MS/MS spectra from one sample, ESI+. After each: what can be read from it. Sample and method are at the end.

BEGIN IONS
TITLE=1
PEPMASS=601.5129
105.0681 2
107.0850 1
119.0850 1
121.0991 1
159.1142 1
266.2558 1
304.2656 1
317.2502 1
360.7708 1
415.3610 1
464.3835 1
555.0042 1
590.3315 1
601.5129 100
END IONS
Tentative composition C39H69O4+. A better scan would help confirm this. Elutes at 720 s. Energy setting: 10.

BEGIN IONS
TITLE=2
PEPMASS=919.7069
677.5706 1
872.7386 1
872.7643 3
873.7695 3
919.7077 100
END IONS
Tentative composition C57H100KO6+. This ion alone may not settle the call. Elutes at 722 s. Energy setting: 10.

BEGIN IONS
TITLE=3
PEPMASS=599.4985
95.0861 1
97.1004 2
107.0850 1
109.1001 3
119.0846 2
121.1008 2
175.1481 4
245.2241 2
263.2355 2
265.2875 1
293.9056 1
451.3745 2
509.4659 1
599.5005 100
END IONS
Tentative composition C39H67O4+. Elutes at 722 s. Energy setting: 10.
Peak formulas, by exact mass: 95.0861: C7H11+; 97.1004: C7H13+; 107.0850: C8H11+; 109.1001: C8H13+; 119.0846: C9H11+; 121.1008: C9H13+; 175.1481: C13H19+; 245.2241: C18H29+; 263.2355: C18H31O+; 265.2875: C19H37+; 451.3745: C28H51O4+; 599.5005: C39H67O4+ (precursor)

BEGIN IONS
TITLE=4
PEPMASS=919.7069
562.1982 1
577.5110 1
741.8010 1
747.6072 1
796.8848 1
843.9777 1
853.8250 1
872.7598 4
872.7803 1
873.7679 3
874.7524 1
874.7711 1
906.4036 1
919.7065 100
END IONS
Tentative composition C57H100KO6+. This ion alone may not settle the call. Elutes at 721 s. Energy setting: 10.

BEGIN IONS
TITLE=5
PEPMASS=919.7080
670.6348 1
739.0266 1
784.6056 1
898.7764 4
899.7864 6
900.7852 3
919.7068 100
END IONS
Composition C57H100KO6+; not identified further. This ion alone may not settle the call. Elutes at 723 s. Energy setting: 10.

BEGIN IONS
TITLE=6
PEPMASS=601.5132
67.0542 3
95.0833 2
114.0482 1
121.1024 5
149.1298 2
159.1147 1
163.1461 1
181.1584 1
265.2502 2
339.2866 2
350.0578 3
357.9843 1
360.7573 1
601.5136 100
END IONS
Tentative composition C39H69O4+. A better scan would help confirm this. Elutes at 722 s. Energy setting: 10.

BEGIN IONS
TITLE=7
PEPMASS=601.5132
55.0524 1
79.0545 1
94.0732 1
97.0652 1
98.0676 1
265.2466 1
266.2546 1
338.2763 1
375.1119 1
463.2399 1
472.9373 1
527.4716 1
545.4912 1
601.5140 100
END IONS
Tentative composition C39H69O4+. A better scan would help confirm this. Elutes at 723 s. Energy setting: 10.

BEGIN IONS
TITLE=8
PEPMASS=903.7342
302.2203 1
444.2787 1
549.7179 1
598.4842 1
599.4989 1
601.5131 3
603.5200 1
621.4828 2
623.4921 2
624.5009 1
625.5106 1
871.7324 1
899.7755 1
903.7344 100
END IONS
Composition C57H100NaO6+; not identified further. A better scan would help confirm this. Elutes at 724 s. Energy setting: 10.

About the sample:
Instrument: Waters SYNAPT G2-S
